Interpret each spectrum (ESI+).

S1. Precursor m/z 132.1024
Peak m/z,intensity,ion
69.0703,4.7,C5H9+ (loss of CH5NO2)
77.0131,4.7,
86.0966,100.0,C5H12N+ (loss of CH2O2)
87.0999,6.4,
90.0550,33.6,C3H8NO2+ (loss of C3H6)
ID: [M+H]+ of C6H13NO2; a weak lead is Leucine, CC(C)CC(N)C(=O)O or something close to it. Likely class: Carboxylic acids and derivatives. RT = 18 s.
Structure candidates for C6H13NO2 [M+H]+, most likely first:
  Leucine, CC(C)CC(N)C(=O)O 0.55
  Isoleucine, CCC(C)C(N)C(=O)O 0.06
  none of these 0.39

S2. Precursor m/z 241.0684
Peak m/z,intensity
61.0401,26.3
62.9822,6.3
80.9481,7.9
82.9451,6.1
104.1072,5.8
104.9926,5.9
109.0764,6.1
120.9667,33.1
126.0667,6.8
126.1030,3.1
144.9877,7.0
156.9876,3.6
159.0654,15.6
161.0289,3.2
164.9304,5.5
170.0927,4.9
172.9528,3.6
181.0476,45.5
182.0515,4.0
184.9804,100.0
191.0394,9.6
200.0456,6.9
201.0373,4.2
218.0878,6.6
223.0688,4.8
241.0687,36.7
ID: Ion formula probably C9H14NaO6+. RT = 20 s

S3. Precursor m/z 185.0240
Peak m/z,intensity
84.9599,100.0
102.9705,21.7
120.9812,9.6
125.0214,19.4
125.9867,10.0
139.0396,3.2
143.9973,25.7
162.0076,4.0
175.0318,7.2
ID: Reads as calcium adduct ion (CaC5H9N2O3+). RT = 14 s

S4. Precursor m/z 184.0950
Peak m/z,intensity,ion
84.9599,25.2,
102.9705,3.4,
125.0214,100.0,C4H6NaO3+ (loss of C3H9N)
126.0247,4.7,
128.0197,3.2,
142.9485,3.1,
163.0027,3.6,
184.0951,22.9,precursor
ID: C7H15NNaO3+; most likely C7H15NO3 as [M+Na]+. No structure assigned. Another ion of the same compound would help confirm this. RT = 17 s

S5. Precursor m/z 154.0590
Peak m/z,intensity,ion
74.0967,6.0,
100.0245,6.6,
110.0716,16.4,
130.0634,3.7,
136.0488,100.0,C4H7N3NaO+ (loss of H2O)
137.0520,4.7,
154.0590,3.4,precursor
ID: Likely Creatine, CN(CC(=O)O)C(=N)N (C4H9N3O2, [M+Na]+). Likely class: Carboxylic acids and derivatives. Another ion of the same compound would help confirm this. RT = 17 s

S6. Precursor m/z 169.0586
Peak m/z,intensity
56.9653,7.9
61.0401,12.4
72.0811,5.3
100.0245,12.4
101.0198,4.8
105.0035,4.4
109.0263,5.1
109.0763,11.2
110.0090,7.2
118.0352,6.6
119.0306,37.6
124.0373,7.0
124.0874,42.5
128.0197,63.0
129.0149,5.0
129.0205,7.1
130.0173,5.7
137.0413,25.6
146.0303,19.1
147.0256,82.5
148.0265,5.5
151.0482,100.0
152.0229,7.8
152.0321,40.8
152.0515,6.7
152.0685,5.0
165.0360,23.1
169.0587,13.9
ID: Likely Glutamine, NC(=O)CCC(N)C(=O)O (C5H10N2O3, [M+Na]+). RT = 17 s

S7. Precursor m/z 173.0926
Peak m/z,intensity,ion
56.0500,7.2,C3H6N+
58.0657,29.0,C3H8N+
70.0655,5.1,C4H8N+
72.0811,6.8,C4H10N+
72.9374,4.3,
86.0602,7.4,C4H8NO+ (loss of C3H5NO2)
88.0217,4.3,
90.9033,19.4,
92.9004,4.1,
99.0918,10.0,C5H11N2+ (loss of C2H2O3)
101.1075,4.6,C5H13N2+ (loss of C2O3)
102.0552,50.0,C4H8NO2+ (loss of C3H5NO)
113.9640,11.7,
122.0197,10.7,
130.0327,4.9,
130.0504,21.9,C5H8NO3+ (loss of C2H5N)
131.9303,22.1,
131.9747,9.7,
133.9269,3.8,
145.0976,100.0,C6H13N2O2+ (loss of CO)
146.1009,6.9,
148.9773,4.0,
149.9407,58.9,
149.9616,4.8,
150.0145,18.5,
151.9374,13.0,
167.9512,4.0,
173.0926,20.0,precursor
ID: Ion formula probably C7H13N2O3+. Likely class: Carboxylic acids and derivatives. RT = 10 s

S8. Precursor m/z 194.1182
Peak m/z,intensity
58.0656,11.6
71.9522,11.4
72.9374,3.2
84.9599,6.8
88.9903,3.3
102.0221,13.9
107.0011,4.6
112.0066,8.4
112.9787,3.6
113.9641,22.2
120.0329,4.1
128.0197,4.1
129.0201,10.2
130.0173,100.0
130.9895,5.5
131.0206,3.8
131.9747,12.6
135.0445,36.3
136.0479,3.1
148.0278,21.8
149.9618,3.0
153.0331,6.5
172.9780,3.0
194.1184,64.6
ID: Ion formula probably C11H16NO2+. Much of the strong signal is not assigned to this ion. RT = 13 s

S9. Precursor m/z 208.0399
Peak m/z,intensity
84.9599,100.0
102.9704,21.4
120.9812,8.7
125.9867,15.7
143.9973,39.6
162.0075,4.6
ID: Reads as calcium adduct ion (CaC7H10N3O2+). RT = 9 s

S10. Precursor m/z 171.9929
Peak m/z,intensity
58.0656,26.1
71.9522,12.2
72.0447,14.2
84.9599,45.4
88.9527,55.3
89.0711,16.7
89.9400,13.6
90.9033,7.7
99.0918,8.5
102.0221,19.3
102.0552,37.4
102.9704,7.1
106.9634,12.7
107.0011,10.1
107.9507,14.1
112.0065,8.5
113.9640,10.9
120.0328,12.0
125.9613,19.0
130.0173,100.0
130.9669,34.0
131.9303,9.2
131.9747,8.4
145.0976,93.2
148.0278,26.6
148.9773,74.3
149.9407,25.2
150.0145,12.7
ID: Reads as inorganic or metal-containing ion. A better scan would help confirm this. RT = 13 s

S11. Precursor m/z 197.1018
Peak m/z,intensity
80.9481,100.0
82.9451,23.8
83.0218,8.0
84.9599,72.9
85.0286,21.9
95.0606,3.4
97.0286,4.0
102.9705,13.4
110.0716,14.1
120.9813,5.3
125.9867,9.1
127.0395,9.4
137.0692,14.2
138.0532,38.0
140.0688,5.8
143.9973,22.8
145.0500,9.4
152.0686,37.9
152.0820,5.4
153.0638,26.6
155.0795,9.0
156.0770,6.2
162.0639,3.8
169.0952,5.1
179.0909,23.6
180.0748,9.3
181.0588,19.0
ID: C6H14N4NaO2+; most likely C6H14N4O2 as [M+Na]+. No structure assigned. Much of the strong signal is not assigned to this ion. RT = 19 s

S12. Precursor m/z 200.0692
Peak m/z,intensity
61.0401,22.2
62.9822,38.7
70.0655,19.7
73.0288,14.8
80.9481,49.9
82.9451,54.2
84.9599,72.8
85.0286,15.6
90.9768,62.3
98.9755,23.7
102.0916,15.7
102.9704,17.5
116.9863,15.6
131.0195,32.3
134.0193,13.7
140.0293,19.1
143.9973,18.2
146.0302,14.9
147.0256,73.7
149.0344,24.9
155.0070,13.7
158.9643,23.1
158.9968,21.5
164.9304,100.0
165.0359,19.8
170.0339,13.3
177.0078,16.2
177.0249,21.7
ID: Ion formula probably C7H15KNO3+. Another ion of the same compound would help confirm this. Much of the strong signal is not assigned to this ion. RT = 19 s

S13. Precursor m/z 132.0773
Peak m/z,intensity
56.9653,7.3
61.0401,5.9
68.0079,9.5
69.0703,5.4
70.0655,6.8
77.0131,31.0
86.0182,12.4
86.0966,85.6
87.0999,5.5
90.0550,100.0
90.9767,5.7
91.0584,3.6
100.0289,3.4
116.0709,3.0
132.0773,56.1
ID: [M+H]+ of C4H9N3O2: Creatine, CN(CC(=O)O)C(=N)N. RT = 16 s

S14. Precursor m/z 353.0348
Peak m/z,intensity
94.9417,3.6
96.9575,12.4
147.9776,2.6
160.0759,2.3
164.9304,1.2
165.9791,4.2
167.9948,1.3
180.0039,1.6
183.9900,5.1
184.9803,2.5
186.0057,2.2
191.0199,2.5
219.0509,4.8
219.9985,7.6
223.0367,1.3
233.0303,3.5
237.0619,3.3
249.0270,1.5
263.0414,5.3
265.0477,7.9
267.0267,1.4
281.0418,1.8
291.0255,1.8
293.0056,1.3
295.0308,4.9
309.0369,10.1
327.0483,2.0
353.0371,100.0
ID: Reads as metal adduct ion. RT = 23 s

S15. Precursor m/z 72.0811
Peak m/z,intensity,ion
55.0548,63.4,C4H7+ (loss of NH3)
56.0500,2.2,
56.0581,3.1,
57.0578,21.4,
72.0811,100.0,precursor
ID: C4H10N+; most likely C4H9N as [M+H]+. No structure assigned. RT = 9 s

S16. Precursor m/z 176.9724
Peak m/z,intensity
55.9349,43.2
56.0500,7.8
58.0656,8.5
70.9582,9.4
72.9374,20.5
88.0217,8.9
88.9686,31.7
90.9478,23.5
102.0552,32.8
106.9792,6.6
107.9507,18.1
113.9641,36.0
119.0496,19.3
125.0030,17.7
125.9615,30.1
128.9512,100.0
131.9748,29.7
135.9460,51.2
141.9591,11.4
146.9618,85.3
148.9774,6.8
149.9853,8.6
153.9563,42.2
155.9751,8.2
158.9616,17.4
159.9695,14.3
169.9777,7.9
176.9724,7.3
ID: Reads as inorganic or metal-containing ion. RT = 10 s

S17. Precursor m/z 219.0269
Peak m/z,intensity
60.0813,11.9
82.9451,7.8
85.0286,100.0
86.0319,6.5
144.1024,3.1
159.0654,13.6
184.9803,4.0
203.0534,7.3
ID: Small ions: 85.0286 C4H5O2+. No confident formula. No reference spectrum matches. RT = 21 s

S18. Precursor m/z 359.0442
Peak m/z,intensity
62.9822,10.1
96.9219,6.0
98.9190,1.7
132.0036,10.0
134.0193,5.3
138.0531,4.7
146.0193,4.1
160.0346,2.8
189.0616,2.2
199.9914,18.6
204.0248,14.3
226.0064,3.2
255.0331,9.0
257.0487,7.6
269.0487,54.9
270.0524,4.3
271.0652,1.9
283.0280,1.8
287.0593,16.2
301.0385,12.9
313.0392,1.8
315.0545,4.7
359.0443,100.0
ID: Candidate ion formulas, none certain: C15H11N4O5S+ (score 0.09, explains 90%). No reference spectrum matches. RT = 16 s

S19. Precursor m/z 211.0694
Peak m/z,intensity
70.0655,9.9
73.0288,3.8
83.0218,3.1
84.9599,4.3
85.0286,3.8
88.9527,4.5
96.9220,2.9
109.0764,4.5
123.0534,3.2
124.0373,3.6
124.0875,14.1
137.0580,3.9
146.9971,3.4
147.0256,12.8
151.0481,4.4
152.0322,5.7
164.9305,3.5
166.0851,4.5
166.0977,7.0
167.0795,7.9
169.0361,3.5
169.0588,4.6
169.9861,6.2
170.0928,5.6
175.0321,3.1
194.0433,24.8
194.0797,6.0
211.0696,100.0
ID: C7H12N2NaO4+; most likely C7H12N2O4 as [M+Na]+. No structure assigned. RT = 23 s

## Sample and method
Source: Mus musculus
MS platform: Q Exactive
Preparation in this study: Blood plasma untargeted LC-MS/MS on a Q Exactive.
Material: blood plasma
Time: 10 weeks
Data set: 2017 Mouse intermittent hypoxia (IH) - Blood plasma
